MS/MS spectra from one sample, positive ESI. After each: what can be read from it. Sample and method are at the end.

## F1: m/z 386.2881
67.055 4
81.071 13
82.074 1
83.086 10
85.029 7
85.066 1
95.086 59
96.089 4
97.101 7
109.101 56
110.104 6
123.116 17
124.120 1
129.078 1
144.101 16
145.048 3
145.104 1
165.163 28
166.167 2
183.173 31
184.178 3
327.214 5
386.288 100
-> Ion C21H40NO5+, likely [M+H]+ of C21H39NO5; structure open. RT = 329 s.
Annotated peaks: 67.055: C5H7+; 81.071: C6H9+; 83.086: C6H11+; 85.029: C4H5O2+; 95.086: C7H11+; 97.101: C7H13+; 109.101: C8H13+; 123.116: C9H15+; 144.101: C7H14NO2+; 145.048: C6H9O4+; 165.163: C12H21+; 183.173: C12H23O+; 327.214: C18H31O5+; 386.288: C21H40NO5+ (precursor)

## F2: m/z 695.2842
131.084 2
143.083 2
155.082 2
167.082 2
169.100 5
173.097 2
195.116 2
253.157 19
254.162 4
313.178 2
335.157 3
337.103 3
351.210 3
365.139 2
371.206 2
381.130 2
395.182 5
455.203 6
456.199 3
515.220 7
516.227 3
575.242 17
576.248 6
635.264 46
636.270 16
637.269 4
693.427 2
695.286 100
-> Tentative composition C32H48NaO15+. RT = 330 s.
Annotated peaks: 173.097: C12H13O+; 395.182: C22H28NaO5+; 455.203: C24H32NaO7+; 635.264: C30H44NaO13+; 695.286: C32H48NaO15+ (precursor)

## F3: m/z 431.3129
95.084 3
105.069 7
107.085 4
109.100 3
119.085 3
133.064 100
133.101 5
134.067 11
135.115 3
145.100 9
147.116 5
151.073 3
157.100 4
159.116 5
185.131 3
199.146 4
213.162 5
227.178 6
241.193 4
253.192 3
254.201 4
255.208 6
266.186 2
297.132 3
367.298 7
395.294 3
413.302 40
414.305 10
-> Tentative composition C27H43O4+. This scan alone may not settle the call. RT = 332 s.
Annotated peaks: 105.069: C8H9+; 107.085: C8H11+; 133.064: C9H9O+; 133.101: C10H13+; 145.100: C11H13+; 147.116: C11H15+; 159.116: C12H15+; 213.162: C16H21+; 227.178: C17H23+; 241.193: C18H25+; 367.298: C26H39O+; 413.302: C27H41O3+

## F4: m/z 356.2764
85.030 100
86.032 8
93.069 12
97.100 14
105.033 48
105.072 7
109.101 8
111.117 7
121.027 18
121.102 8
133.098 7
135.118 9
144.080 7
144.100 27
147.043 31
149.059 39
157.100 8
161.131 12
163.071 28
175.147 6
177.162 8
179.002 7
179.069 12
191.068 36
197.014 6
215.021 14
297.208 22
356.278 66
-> Ion formula C20H38NO4+; adduct and structure open. Class: Fatty Acyls. RT = 341 s.
Annotated peaks: 85.030: C4H5O2+; 93.069: C7H9+; 97.100: C7H13+; 105.033: C7H5O+; 109.101: C8H13+; 111.117: C8H15+; 121.027: C7H5O2+; 121.102: C9H13+; 135.118: C10H15+; 144.080: C10H10N+; 144.100: C7H14NO2+; 147.043: C9H7O2+; 149.059: C9H9O2+; 157.100: C12H13+; 161.131: C12H17+; 175.147: C13H19+; 179.069: C10H11O3+; 297.208: C17H29O4+; 356.278: C20H38NO4+ (precursor)

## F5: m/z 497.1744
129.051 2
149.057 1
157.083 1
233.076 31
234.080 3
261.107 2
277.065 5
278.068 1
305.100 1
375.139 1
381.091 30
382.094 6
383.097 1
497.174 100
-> Tentative composition C25H30NaO9+. This scan alone may not settle the call. RT = 342 s

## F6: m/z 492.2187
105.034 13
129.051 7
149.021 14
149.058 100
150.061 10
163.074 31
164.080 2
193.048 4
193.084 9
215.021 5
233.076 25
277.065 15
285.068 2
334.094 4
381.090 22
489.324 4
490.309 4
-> Tentative composition C25H34NO9+. Another ion of the same compound would help confirm this. RT = 343 s

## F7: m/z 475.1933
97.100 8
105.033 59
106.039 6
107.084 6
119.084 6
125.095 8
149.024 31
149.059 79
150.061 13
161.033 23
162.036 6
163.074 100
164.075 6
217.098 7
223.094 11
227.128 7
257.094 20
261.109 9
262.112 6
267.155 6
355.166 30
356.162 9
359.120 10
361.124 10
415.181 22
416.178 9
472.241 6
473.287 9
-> Tentative composition C25H31O9+. Another ion of the same compound would help confirm this. RT = 344 s

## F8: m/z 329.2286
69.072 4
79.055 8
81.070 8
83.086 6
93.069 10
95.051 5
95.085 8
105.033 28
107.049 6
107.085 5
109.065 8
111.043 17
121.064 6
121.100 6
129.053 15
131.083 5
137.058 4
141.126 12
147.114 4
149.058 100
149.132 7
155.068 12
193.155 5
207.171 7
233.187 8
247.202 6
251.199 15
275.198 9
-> Tentative composition C18H33O5+. Another ion of the same compound would help confirm this. Much of the strong signal is not assigned to this ion. RT = 347 s

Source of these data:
Species: Homo sapiens
MS platform: maXis
Preparation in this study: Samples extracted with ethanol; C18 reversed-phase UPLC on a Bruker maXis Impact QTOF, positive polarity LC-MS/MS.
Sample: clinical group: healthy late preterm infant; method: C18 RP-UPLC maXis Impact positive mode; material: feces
